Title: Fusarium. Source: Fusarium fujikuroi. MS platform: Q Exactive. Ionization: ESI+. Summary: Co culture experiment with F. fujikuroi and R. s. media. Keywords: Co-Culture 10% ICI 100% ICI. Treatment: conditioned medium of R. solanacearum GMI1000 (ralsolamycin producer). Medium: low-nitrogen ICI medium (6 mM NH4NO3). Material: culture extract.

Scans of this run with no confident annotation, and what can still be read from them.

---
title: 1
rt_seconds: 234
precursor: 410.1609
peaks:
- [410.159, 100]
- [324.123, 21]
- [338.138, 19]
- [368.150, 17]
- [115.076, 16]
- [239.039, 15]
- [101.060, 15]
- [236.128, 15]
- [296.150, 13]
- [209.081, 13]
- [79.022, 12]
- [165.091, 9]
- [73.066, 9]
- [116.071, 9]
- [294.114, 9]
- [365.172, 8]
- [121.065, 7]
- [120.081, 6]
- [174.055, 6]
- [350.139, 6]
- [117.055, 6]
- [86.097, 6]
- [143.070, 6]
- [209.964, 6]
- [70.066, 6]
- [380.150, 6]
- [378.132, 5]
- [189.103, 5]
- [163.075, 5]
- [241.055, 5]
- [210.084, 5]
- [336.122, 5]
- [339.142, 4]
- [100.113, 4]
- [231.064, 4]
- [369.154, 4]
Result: Formula candidates: C23H24NO6+ 0.71; C18H29NNaO6S+ 0.20. The first would be C23H23NO6 as [M+H]+. If C23H24NO6+: assigned ions: 368.150 C21H22NO5+, 338.138 C20H20NO4+, 324.123 C19H18NO4+, 236.128 C13H18NO3+, 115.076 C6H11O2+, 101.060 C5H9O2+. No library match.

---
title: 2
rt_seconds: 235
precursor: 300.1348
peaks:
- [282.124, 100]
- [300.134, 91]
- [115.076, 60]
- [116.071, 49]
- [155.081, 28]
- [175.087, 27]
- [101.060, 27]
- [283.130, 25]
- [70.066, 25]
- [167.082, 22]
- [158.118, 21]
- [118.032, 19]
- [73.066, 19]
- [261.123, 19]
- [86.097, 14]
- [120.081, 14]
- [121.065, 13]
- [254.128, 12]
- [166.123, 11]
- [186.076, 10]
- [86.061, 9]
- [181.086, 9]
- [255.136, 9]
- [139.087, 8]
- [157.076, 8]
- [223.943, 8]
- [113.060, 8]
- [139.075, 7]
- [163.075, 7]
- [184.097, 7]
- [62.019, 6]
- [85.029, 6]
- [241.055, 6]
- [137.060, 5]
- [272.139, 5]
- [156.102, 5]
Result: Formula candidates: C16H18N3O3+ 0.89. The first would be C16H17N3O3 as [M+H]+. If C16H18N3O3+: fragment formulas: 282.124 C16H16N3O2+, 116.071 C5H10NO2+, 115.076 C6H11O2+. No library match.

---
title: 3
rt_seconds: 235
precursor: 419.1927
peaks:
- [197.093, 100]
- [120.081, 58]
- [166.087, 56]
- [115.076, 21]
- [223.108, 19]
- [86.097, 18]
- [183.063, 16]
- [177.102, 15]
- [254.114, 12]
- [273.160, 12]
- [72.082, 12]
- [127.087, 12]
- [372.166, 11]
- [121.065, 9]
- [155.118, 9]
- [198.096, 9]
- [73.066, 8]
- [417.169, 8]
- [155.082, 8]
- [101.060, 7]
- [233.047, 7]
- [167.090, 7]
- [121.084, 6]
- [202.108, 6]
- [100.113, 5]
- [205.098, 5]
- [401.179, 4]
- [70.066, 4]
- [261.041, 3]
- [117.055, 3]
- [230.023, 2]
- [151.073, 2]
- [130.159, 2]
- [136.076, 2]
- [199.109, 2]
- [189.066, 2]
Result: Formula candidates: C20H27N4O6+ 0.59. The first would be C20H26N4O6 as [M+H]+. If C20H27N4O6+: fragments: 197.093 C9H13N2O3+, 120.081 C8H10N+. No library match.

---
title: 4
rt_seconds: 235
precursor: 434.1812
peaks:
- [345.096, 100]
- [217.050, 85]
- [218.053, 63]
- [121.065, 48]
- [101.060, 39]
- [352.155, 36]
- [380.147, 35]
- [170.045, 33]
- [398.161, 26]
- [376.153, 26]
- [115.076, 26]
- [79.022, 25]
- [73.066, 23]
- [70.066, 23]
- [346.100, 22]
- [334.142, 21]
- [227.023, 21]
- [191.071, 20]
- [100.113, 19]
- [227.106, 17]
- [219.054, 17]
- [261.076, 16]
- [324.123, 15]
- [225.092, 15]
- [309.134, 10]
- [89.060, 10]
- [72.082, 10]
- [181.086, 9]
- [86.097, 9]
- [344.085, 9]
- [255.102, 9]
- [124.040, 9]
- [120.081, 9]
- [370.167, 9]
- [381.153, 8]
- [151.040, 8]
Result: Precursor loses 2 H2O to 398.161. By mass alone: 115.076 C6H11O2+, 101.060 C5H9O2+, 73.066 C4H9O+. No confident formula. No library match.

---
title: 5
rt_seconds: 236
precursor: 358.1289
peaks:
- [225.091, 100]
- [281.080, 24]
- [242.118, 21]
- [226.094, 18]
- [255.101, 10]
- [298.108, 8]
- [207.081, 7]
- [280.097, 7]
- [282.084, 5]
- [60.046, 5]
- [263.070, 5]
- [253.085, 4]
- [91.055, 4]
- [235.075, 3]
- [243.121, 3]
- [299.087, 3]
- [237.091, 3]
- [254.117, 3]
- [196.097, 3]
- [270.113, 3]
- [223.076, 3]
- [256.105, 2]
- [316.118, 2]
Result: Likely metal adduct ion. Confidence 0.59.

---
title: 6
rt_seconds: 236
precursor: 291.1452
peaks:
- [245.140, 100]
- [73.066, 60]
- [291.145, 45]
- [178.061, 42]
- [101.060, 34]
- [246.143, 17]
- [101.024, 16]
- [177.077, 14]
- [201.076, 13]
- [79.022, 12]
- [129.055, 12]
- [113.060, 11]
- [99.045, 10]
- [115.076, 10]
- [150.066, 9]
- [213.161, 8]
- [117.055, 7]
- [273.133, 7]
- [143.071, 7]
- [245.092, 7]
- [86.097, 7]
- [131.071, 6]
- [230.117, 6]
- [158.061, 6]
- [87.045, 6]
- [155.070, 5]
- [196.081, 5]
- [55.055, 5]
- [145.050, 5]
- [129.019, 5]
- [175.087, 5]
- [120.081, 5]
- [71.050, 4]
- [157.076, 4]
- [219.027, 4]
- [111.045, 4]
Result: Precursor loses CH2O2 to 245.140. Formula candidates: C14H19N4O3+ 0.55. The first would be C14H18N4O3 as [M+H]+. If C14H19N4O3+: fragments: 245.140 C13H17N4O+, 178.061 C8H8N3O2+, 177.077 C8H9N4O+, 101.060 C5H9O2+, 101.024 C4H5O3+, 73.066 C4H9O+. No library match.

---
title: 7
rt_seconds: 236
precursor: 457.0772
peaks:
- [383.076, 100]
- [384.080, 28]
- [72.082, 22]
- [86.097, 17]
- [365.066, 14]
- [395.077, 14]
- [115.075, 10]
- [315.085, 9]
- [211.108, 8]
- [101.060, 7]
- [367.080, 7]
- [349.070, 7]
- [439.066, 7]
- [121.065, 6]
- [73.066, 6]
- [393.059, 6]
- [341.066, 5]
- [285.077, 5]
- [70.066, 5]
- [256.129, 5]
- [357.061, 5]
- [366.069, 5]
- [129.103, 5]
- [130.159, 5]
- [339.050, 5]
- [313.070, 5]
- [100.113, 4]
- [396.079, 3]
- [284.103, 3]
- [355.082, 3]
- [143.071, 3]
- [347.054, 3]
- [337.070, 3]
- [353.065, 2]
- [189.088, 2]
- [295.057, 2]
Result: By mass alone: 101.060 C5H9O2+, 86.097 C5H12N+, 72.082 C4H10N+. Commonly read as 86.097 (leucine or isoleucine immonium), though other structures fit. No confident formula. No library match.

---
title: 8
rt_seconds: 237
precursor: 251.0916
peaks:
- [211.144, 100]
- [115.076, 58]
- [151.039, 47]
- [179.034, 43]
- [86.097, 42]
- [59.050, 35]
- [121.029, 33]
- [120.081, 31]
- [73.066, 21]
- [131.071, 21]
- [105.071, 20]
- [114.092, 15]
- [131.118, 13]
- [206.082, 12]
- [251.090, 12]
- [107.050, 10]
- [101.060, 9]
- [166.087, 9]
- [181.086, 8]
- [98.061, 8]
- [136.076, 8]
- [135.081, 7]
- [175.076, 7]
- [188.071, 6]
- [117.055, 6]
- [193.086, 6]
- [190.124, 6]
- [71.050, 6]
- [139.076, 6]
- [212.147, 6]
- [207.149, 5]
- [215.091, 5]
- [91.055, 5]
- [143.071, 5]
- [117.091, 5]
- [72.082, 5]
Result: By mass alone: 120.081 C8H10N+, 115.076 C6H11O2+, 86.097 C5H12N+. Commonly read as 120.081 (phenylalanine immonium), 86.097 (leucine or isoleucine immonium), though other structures fit. No confident formula. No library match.

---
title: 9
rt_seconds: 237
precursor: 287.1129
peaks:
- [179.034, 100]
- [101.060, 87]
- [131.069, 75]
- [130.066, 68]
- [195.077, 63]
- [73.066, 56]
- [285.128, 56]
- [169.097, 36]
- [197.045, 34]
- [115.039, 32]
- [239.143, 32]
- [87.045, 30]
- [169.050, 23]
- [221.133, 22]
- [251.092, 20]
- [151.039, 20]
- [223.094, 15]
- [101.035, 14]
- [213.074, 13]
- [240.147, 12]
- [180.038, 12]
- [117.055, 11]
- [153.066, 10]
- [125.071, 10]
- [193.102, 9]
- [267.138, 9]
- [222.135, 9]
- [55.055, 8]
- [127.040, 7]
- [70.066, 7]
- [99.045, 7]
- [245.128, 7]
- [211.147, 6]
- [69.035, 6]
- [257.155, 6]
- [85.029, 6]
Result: Precursor loses 2 H2O to 251.092. Ion formula probably C13H19O7+. This scan alone may not settle the call. Much of the strong signal is not assigned to this ion.

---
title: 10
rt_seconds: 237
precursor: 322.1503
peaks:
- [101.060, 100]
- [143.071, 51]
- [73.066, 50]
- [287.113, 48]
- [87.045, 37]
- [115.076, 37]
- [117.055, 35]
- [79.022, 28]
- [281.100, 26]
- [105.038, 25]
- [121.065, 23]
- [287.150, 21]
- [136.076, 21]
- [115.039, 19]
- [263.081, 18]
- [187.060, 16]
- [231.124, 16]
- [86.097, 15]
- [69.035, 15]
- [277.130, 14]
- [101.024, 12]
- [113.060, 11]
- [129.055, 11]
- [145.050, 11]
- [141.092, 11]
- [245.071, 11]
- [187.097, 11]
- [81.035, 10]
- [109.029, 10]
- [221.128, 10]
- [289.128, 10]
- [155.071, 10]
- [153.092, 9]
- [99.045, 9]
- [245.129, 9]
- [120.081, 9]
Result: Precursor loses H2O + NH3 to 287.113, CH3NO to 277.130. By mass alone: 101.060 C5H9O2+, 87.045 C4H7O2+, 73.066 C4H9O+. Formula candidates: C13H24NO8+ 0.41. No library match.

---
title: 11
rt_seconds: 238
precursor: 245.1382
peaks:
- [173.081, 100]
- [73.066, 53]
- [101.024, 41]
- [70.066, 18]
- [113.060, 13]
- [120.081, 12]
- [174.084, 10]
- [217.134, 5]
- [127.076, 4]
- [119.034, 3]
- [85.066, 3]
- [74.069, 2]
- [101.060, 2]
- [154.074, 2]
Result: By mass alone: 101.024 C4H5O3+, 73.066 C4H9O+, 70.066 C4H8N+. Commonly read as 70.066 (proline immonium), though other structures fit. No confident formula. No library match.

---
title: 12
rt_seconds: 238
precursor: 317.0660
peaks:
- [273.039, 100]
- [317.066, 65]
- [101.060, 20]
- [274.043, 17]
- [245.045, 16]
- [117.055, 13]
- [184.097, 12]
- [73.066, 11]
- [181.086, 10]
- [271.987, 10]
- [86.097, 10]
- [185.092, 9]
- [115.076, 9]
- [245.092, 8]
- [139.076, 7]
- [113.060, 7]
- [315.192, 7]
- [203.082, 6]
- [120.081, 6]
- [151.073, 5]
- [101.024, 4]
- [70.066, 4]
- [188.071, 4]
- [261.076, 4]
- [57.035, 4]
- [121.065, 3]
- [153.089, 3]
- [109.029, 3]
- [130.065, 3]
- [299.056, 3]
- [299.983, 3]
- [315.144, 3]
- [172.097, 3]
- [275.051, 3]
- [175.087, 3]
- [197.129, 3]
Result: Fragment formulas: 273.039 C14H9O6+, 245.045 C13H9O5+. Ion formula probably C16H13O7+. Confidence 0.69.

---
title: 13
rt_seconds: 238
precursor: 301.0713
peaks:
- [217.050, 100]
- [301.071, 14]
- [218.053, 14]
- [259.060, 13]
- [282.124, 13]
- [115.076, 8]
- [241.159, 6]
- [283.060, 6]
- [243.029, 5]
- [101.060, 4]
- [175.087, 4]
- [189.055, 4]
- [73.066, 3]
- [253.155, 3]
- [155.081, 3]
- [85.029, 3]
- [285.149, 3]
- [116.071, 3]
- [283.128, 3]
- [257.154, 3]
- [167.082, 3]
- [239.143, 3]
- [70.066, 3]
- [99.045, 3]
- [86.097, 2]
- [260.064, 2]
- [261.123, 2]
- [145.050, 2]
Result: Fragments: 283.060 C16H11O5+, 259.060 C14H11O5+, 243.029 C13H7O5+, 217.050 C12H9O4+. Ion formula probably C16H13O6+. Confidence 0.79.

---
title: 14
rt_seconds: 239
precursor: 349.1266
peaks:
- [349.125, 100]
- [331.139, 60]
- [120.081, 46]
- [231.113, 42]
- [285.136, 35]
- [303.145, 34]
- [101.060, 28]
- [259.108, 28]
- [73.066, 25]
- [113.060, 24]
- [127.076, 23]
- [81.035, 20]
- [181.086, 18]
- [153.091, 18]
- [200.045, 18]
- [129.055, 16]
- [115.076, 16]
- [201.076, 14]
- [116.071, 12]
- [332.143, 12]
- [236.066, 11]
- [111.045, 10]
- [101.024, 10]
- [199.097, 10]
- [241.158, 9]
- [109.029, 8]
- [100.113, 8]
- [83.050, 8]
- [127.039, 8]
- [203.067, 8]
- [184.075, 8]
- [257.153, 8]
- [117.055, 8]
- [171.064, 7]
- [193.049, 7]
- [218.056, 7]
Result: By mass alone: 120.081 C8H10N+, 101.060 C5H9O2+, 73.066 C4H9O+. Commonly read as 120.081 (phenylalanine immonium), though other structures fit. No confident formula. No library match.

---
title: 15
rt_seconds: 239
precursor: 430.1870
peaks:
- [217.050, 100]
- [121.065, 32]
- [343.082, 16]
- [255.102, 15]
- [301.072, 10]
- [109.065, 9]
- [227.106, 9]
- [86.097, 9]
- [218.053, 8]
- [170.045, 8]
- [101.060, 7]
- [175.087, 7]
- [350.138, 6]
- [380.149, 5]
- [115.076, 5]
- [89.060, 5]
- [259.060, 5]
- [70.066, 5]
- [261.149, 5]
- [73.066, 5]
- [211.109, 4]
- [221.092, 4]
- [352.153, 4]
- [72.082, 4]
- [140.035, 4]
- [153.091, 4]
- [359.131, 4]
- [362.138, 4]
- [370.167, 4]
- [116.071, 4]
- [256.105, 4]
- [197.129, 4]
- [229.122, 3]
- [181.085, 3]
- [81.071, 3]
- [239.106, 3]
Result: Ion formula probably C23H28NO7+. This scan alone may not settle the call. Confidence 0.73.

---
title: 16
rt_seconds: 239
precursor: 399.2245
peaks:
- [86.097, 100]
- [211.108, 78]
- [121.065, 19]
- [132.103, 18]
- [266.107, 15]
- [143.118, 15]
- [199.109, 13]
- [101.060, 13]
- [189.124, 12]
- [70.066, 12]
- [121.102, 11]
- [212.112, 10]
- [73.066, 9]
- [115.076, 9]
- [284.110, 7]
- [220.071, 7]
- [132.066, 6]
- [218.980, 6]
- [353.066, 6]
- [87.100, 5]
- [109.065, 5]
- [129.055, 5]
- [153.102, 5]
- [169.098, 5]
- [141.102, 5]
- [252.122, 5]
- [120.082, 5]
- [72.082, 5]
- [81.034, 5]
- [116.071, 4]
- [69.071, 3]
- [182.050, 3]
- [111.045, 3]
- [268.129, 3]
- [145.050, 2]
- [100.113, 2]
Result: By mass alone: 132.103 C6H14NO2+, 101.060 C5H9O2+, 86.097 C5H12N+. Commonly read as 86.097 (leucine or isoleucine immonium), though other structures fit. Formula candidates: C18H31N4O6+ 0.19. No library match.
